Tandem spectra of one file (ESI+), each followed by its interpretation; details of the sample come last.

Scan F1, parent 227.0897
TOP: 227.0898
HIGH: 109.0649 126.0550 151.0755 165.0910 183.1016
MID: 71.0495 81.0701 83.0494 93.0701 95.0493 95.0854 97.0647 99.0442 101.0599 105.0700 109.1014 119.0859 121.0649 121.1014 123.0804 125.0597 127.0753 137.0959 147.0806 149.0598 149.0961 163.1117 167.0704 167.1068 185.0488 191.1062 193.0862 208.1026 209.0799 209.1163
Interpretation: Losses from the precursor: H2O to 209.0799. Likely formula C9H16O5 ([M+Na]+, ion C9H16NaO5+). This ion alone may not settle the call. (p = 0.92). It comes off at 1.5 min.

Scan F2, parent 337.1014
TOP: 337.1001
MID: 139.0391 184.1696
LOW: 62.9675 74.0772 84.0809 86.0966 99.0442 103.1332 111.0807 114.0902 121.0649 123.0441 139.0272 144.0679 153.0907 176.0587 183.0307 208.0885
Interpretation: Small ions: 111.0807 C7H11O+, 86.0966 C5H12N+, 84.0809 C5H10N+. Formula: undetermined. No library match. It comes off at 1.5 min.

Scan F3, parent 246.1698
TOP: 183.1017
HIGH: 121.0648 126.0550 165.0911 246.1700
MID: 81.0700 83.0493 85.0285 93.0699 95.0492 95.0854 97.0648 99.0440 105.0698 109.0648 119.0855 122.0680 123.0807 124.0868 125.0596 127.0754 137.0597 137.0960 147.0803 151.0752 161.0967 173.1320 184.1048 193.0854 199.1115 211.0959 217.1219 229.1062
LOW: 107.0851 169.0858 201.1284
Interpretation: Best ion formula, uncertain: C12H24NO4+. (p = 0.88). It comes off at 1.5 min.

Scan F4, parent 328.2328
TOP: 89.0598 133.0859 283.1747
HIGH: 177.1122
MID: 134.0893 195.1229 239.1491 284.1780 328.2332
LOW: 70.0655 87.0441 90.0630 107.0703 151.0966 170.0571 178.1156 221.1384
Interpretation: Losses from the precursor: C2H7N to 283.1747. Tentatively CCOCCOCCOCCOCCOCCOCCO (C14H30O7, [M+NH4]+). (p = 0.63). It comes off at 1.5 min.
Chance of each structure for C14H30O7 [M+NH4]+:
- CCOCCOCCOCCOCCOCCOCCO, p=63%
- something else, p=37%

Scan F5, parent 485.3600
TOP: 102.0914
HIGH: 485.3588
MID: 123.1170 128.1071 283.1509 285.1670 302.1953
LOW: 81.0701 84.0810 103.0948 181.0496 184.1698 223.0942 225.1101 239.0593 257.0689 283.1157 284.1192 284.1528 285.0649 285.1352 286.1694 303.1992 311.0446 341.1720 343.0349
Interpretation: Likely CC1(C)CC(OC(=O)CCC(=O)OC2CC(C)(C)N(CCO)C(C)(C)C2)CC(C)(C)N1CCO (C26H48N2O6, [M+H]+). (p = 0.70). It comes off at 1.6 min.
Chance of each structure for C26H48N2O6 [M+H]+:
- CC1(C)CC(OC(=O)CCC(=O)OC2CC(C)(C)N(CCO)C(C)(C)C2)CC(C)(C)N1CCO, p=70%
- CCON1C(C)(C)CC(OC(=O)CCC(=O)OC2CC(C)(C)N(OCC)C(C)(C)C2)CC1(C)C, p=4%
- something else, p=26%

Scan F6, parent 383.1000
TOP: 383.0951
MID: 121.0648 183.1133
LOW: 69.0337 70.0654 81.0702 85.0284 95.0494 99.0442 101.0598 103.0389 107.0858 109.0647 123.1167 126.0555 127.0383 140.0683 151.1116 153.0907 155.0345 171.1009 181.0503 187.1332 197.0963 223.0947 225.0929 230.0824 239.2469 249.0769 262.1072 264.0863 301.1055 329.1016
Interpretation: Small ions: 123.1167 C9H15+, 85.0284 C4H5O2+, 81.0702 C6H9+. Formula: undetermined. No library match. It comes off at 1.6 min.

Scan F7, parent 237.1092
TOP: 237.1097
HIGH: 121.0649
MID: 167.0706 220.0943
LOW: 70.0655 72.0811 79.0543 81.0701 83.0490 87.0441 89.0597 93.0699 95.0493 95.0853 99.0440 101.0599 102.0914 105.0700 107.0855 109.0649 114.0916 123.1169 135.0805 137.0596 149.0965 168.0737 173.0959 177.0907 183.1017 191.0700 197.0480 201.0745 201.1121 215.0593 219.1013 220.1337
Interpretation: Likely formula C11H18O4 ([M+Na]+, ion C11H18NaO4+). This scan alone may not settle the call. (p = 0.81). It comes off at 1.6 min.

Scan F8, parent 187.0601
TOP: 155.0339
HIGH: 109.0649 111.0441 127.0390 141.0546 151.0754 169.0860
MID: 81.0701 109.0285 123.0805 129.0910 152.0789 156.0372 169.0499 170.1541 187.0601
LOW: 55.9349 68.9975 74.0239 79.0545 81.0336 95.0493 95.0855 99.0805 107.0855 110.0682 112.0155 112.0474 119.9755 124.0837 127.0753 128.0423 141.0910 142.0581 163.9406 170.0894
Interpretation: Losses from the precursor: CH4O to 155.0339, CH2O2 to 141.0546, C2H4O2 to 127.0390. Likely formula C8H10O5 ([M+H]+, ion C8H11O5+). (p = 0.79). It comes off at 1.6 min.

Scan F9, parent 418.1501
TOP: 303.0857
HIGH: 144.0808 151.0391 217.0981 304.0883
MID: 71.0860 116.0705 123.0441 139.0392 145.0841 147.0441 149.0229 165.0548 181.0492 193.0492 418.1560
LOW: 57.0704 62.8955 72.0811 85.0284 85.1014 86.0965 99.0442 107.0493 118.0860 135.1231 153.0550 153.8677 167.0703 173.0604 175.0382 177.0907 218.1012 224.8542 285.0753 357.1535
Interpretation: Likely formula C21H23NO8 ([M+H]+, ion C21H24NO8+). (p = 0.82). It comes off at 1.6 min.
Chance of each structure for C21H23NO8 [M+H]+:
- O=C(O)C1CCCN1Cc1c(O)cc(O)c2c1OC(c1ccc(O)c(O)c1)C(O)C2 (in silico), p=16%
- something else, p=84%

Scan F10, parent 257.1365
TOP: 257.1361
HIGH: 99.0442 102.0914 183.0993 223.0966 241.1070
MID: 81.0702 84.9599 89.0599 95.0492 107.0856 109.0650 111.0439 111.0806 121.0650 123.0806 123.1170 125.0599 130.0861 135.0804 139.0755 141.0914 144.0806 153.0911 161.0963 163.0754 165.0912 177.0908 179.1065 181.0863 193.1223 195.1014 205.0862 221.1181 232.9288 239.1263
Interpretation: Losses from the precursor: H2O to 239.1263. Likely formula C11H22O5 ([M+Na]+, ion C11H22NaO5+). This scan alone may not settle the call. (p = 0.72). It comes off at 1.6 min.

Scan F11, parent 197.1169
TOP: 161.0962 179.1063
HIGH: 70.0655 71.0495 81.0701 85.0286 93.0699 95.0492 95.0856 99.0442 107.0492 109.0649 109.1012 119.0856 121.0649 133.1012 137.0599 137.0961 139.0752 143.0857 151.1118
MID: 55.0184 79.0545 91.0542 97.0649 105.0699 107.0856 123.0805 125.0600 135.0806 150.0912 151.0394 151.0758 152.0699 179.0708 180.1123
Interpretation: Losses from the precursor: H2O to 179.1063, 2 H2O to 161.0962, C2H4O2 to 137.0961, CH2O2 + H2O to 133.1012. Small ions: 133.1012 C10H13+, 85.0286 C4H5O2+, 71.0495 C4H7O+. Formula: undetermined. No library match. It comes off at 1.6 min.

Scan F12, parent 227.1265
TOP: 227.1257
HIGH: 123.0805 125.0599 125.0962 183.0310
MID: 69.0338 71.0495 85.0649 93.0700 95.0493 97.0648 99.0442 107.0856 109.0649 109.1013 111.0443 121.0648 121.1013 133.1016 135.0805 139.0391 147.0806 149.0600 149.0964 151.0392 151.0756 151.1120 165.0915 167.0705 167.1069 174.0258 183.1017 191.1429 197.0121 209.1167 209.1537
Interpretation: Losses from the precursor: H2O to 209.1167. Small ions: 151.1120 C10H15O+, 109.1013 C8H13+, 107.0856 C8H11+. Formula: undetermined. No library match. It comes off at 1.6 min.

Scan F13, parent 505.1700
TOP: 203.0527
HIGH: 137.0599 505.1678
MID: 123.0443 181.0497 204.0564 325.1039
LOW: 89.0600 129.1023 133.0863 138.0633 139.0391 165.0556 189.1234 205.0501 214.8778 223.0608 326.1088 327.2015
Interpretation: Tentatively Hovetrichoside A, COc1cc(C(CO)C(OC2OC(CO)C(O)C(O)C2O)c2ccc(O)c(OC)c2)ccc1O or a related isomer (C23H30O11, [M+Na]+). Class: Stilbenes. (p = 0.61). It comes off at 1.6 min.
Chance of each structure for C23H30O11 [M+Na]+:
- Hovetrichoside A, COc1cc(C(CO)C(OC2OC(CO)C(O)C(O)C2O)c2ccc(O)c(OC)c2)ccc1O, p=61%
- something else, p=39%

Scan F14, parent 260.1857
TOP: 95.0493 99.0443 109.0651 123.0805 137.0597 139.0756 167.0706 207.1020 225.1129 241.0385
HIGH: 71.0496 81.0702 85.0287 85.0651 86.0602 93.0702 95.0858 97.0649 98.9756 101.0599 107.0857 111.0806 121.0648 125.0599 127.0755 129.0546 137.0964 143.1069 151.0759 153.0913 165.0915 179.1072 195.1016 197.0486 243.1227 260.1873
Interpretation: The ion is C13H26NO4+. This scan alone may not settle the call. (p = 0.97). It comes off at 1.6 min.

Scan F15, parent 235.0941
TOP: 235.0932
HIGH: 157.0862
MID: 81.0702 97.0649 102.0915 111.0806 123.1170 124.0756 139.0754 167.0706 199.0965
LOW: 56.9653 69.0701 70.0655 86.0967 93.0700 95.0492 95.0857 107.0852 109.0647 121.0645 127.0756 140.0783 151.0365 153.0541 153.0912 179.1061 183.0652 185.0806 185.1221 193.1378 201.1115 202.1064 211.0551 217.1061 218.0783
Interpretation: Small ions: 157.0862 C8H13O3+, 111.0806 C7H11O+, 102.0915 C5H12NO+. Formula: undetermined. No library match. It comes off at 1.6 min.

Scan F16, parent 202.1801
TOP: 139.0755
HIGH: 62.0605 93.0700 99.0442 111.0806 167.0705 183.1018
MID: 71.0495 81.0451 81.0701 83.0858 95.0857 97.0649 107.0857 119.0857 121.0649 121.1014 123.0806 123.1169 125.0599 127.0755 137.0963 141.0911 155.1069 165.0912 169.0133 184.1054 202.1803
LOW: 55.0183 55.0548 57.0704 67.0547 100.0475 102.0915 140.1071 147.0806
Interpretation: Best ion formula, uncertain: C11H24NO2+. Some main peaks are unassigned, so the spectrum may be mixed. It comes off at 1.6 min.

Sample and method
Organism: Homo sapiens
MS platform: Q Exactive
Time: day 4
Method: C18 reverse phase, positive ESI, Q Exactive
Extract: ethanol-water (9:1)
Material: arm skin swab
